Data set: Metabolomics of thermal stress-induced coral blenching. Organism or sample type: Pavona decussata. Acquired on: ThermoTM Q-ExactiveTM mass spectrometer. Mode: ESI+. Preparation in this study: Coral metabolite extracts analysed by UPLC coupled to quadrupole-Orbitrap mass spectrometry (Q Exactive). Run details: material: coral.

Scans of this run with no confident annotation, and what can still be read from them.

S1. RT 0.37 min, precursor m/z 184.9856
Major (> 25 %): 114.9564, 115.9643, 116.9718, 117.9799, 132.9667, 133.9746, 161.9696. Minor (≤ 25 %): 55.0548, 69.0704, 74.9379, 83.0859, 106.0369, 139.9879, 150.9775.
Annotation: Likely inorganic or metal-containing ion.

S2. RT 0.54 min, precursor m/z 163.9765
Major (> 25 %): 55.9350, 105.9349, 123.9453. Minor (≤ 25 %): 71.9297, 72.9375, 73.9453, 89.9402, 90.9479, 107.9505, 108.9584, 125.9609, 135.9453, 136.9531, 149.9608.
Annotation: Likely inorganic or metal-containing ion.

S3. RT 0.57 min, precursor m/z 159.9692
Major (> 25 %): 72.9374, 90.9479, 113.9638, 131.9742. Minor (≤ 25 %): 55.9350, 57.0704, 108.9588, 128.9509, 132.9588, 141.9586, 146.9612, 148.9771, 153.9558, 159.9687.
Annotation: Likely inorganic or metal-containing ion.

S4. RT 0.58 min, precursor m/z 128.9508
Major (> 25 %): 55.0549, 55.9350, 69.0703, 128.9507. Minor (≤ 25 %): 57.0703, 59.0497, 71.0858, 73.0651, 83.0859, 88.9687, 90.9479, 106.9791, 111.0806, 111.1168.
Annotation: Not annotated.

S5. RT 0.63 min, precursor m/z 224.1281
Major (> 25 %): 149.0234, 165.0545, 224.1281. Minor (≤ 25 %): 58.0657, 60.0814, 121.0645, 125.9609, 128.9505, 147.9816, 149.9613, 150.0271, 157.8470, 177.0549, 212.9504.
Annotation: Tentative composition C12H18NO3+. This spectrum alone may not be enough to confirm it.

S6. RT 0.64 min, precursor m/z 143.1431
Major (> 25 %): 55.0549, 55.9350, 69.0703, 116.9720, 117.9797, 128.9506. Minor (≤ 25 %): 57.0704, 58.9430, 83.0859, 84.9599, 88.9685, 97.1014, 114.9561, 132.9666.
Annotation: Ion C9H19O+, likely [M+H]+ of C9H18O; structure open. Some main peaks are unassigned, so the spectrum may be mixed.

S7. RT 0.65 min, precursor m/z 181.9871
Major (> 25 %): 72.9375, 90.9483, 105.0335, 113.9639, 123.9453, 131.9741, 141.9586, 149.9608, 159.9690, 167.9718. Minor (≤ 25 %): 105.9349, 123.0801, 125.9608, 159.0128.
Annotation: Likely inorganic or metal-containing ion.

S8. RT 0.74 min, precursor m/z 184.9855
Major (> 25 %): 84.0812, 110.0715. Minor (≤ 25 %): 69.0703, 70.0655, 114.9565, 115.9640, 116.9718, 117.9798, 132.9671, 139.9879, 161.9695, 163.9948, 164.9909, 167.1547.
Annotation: Likely inorganic or metal-containing ion. A better scan would help confirm this.
